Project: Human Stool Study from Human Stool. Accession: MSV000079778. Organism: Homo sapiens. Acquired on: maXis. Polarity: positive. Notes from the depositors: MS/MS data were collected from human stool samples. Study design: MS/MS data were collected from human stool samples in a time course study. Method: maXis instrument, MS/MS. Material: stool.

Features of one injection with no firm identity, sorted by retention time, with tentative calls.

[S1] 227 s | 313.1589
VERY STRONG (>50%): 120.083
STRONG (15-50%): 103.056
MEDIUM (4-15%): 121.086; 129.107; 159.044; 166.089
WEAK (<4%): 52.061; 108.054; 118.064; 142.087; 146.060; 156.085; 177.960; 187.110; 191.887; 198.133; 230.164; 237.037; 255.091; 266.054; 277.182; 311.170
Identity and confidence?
Ranked ion formulas (unconfirmed): C15H25N2O3S+ (score 0.08, explains 74%).

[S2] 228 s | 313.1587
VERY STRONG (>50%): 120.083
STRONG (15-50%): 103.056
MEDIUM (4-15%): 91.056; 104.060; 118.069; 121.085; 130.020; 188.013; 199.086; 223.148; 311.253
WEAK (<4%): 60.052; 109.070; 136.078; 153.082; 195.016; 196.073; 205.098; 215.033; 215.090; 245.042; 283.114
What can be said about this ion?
Ranked ion formulas (unconfirmed): C15H25N2O3S+ (score 0.12, explains 74%).

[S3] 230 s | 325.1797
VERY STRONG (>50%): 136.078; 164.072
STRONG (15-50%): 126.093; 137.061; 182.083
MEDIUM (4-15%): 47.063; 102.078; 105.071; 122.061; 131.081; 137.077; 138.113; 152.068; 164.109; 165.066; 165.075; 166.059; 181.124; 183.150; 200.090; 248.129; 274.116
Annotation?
Tentative composition C16H25N2O5+. The call may need more than this one scan.
Assigned peaks: 248.129: C14H18NO3+; 200.090: C9H14NO4+; 183.150: C10H19N2O+; 182.083: C9H12NO3+; 181.124: C11H17O2+; 165.066: C8H9N2O2+; 164.072: C9H10NO2+; 137.061: C8H9O2+; 131.081: C5H11N2O2+; 126.093: C7H12NO+; 122.061: C7H8NO+; 105.071: C8H9+

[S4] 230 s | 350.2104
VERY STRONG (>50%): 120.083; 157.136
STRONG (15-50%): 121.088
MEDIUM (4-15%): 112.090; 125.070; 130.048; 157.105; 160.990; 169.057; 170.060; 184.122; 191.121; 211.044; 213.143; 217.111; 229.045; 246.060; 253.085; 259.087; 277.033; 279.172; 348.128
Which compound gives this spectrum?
Tentative composition C18H28N3O4+. This scan alone may not settle the call. Much of the strong signal is not assigned to this ion.

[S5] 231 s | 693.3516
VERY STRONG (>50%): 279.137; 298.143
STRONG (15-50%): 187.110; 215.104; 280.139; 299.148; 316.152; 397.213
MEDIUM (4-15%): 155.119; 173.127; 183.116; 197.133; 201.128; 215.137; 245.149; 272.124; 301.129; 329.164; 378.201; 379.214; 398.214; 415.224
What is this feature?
C32H49N6O11+; most likely C32H48N6O11 as [M+H]+. No structure assigned. This scan alone may not settle the call.
Chance of each structure for C32H48N6O11 [M+H]+: CC(C)C(NC(=O)C(N)CC(=O)O)C(=O)NC(C(=O)NC(C(=O)N1CCCC1C(=O)NC(Cc1ccc(O)cc1)C(=O)O)C(C)C)C(C)O (in silico), p=0.14; none of these, p=0.86
Assigned peaks: 397.213: C23H29N2O4+; 272.124: C11H18N3O5+; 201.128: C14H17O+; 197.133: C15H17+; 183.116: C14H15+; 155.119: C8H15N2O+

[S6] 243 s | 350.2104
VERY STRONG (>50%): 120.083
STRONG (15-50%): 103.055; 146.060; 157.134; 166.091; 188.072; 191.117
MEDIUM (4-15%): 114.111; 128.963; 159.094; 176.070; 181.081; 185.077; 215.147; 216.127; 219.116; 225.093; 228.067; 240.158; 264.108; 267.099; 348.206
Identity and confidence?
Tentative composition C18H28N3O4+. This scan alone may not settle the call. Much of the strong signal is not assigned to this ion.

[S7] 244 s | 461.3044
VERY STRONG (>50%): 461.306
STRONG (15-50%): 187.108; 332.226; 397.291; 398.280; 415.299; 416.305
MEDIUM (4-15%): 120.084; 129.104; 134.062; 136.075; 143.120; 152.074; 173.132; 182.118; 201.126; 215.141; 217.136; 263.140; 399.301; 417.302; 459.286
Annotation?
Ranked ion formulas (unconfirmed): C23H45N2O5S+ (score 0.13, explains 91%). Neutral losses: CH2O2 to 415.299, CH2O2 + H2O to 397.291.

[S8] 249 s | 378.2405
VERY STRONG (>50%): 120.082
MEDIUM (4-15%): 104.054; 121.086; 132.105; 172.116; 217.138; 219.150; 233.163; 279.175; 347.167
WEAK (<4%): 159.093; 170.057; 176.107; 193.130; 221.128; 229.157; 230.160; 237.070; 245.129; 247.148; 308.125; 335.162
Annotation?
C20H32N3O4+; most likely C20H31N3O4 as [M+H]+. No structure assigned.
Chance of each structure for C20H31N3O4 [M+H]+: Phe-Val-Ile, CCC(C)C(NC(=O)C(NC(=O)C(N)Cc1ccccc1)C(C)C)C(=O)O, p=0.05; Phe-Leu-Val, CC(C)CC(NC(=O)C(N)Cc1ccccc1)C(=O)NC(C(=O)O)C(C)C, p=0.05; Phe-Ile-Val, CCC(C)C(NC(=O)C(N)Cc1ccccc1)C(=O)NC(C(=O)O)C(C)C, p=0.04; none of these, p=0.86
Assigned peaks: 219.150: C13H19N2O+; 120.082: C8H10N+

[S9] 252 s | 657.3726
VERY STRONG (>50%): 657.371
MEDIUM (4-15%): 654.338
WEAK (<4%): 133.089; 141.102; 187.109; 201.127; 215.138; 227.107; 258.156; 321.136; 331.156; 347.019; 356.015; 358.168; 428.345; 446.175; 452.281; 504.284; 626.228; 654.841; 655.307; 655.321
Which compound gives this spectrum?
Tentative composition C28H58NaO15+. Another ion of the same compound would help confirm this.

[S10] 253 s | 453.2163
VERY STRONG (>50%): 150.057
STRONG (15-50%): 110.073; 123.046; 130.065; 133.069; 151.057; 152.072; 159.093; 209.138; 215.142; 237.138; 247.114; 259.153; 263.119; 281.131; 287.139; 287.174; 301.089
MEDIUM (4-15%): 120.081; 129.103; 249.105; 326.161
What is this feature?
C24H29N4O5+; most likely C24H28N4O5 as [M+H]+. No structure assigned. This scan alone may not settle the call.
Assigned peaks: 287.139: C16H19N2O3+; 263.119: C17H15N2O+; 249.105: C16H13N2O+; 247.114: C18H15O+; 237.138: C16H17N2+; 215.142: C15H19O+; 159.093: C10H11N2+; 152.072: C8H10NO2+; 150.057: C8H8NO2+; 130.065: C9H8N+; 129.103: C6H13N2O+; 123.046: C7H7O2+; 120.081: C8H10N+

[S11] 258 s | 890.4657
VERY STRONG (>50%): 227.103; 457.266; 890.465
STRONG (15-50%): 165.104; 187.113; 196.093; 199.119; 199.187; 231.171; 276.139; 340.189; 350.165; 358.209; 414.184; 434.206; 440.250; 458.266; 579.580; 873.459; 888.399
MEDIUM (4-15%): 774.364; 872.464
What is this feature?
C41H64N9O13+; most likely C41H63N9O13 as [M+H]+. No structure assigned. This scan alone may not settle the call.
Assigned peaks: 890.465: C41H64N9O13+ (precursor); 231.171: C11H23N2O3+; 199.119: C8H15N4O2+; 187.113: C13H15O+; 165.104: C9H13N2O+

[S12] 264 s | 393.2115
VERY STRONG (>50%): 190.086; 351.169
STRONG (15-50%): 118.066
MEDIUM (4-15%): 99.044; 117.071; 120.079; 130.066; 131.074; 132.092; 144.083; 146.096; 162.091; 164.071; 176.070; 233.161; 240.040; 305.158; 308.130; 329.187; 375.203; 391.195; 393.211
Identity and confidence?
Ranked ion formulas (unconfirmed): C19H29N4O5+ (score 0.20, explains 95%).

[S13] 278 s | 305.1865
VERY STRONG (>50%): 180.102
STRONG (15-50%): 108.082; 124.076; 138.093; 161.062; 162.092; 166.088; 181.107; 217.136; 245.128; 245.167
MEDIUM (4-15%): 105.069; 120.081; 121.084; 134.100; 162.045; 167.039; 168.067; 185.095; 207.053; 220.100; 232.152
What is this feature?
Ion formula C17H25N2O3+; adduct and structure open. This scan alone may not settle the call.
Assigned peaks: 245.167: C15H21N2O+; 245.128: C14H17N2O2+; 217.136: C13H17N2O+; 185.095: C13H13O+; 180.102: C10H14NO2+; 168.067: C8H10NO3+; 166.088: C9H12NO2+; 162.092: C10H12NO+; 138.093: C8H12NO+; 124.076: C7H10NO+; 120.081: C8H10N+; 108.082: C7H10N+; 105.069: C8H9+

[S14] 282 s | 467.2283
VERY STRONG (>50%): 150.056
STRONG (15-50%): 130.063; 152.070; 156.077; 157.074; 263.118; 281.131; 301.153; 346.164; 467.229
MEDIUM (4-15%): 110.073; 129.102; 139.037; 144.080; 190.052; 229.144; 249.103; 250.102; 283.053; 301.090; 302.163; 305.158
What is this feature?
Ranked ion formulas (unconfirmed): C25H31N4O5+ (score 0.12, explains 96%).

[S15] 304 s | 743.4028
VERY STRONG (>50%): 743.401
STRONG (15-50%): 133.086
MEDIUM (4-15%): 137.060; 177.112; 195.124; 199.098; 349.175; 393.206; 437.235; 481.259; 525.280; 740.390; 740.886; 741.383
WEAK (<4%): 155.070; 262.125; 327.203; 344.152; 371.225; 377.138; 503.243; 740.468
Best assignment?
Unknown.

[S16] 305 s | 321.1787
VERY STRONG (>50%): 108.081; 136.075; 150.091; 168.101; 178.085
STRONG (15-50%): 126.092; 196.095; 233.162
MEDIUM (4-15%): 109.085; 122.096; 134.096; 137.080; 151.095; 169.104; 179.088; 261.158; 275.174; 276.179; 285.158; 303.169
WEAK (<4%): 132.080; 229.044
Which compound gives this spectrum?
C17H25N2O4+; most likely C17H24N2O4 as [M+H]+. No structure assigned.
Assigned peaks: 303.169: C17H23N2O3+; 285.158: C17H21N2O2+; 275.174: C16H23N2O2+; 261.158: C15H21N2O2+; 196.095: C10H14NO3+; 178.085: C10H12NO2+; 168.101: C9H14NO2+; 150.091: C9H12NO+; 136.075: C8H10NO+; 134.096: C9H12N+; 126.092: C7H12NO+; 122.096: C8H12N+; 108.081: C7H10N+

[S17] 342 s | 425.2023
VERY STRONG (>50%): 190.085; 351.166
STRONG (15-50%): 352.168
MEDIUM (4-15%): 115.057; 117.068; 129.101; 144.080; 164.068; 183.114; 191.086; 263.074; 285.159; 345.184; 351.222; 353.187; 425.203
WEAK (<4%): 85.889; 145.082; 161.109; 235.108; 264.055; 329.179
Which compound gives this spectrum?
[M+H]+ of C24H28N2O5; a weak lead is benazepril, CCOC(=O)C(CCc1ccccc1)NC1CCc2ccccc2N(CC(=O)O)C1=O or something close to it.

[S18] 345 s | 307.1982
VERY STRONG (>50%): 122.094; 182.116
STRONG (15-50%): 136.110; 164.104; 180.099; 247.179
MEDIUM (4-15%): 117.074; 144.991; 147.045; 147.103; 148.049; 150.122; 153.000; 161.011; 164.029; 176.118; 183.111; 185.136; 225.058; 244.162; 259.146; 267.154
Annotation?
Neutral losses: C2H4O2 to 247.179. By mass alone: 150.122 C5H16N3O2+.

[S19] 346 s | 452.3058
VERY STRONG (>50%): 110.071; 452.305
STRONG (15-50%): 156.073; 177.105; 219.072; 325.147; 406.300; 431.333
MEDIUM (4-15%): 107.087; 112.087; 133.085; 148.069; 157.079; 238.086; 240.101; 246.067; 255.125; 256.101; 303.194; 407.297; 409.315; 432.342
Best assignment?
Neutral losses: CH2O2 to 406.300. By mass alone: 107.087 C8H11+.

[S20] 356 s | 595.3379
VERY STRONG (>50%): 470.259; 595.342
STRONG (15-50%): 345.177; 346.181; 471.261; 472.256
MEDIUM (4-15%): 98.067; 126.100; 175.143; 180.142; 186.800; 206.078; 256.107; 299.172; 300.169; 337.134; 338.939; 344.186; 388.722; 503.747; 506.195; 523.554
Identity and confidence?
Tentative composition C33H45N4O6+. The selected precursor is its M+2 isotope peak.

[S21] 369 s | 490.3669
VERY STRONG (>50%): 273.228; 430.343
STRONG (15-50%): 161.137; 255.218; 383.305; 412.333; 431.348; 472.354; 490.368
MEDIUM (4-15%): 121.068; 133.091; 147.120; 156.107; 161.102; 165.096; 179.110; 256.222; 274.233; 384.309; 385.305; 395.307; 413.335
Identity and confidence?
Neutral losses: H2O to 472.354, C2H4O2 to 430.343.

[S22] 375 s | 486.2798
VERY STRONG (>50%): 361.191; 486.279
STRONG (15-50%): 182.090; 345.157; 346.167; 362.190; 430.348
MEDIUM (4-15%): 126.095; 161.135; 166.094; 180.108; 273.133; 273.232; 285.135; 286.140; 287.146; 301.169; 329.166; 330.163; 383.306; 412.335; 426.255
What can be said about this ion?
Neutral losses: C2H4O2 to 426.255.
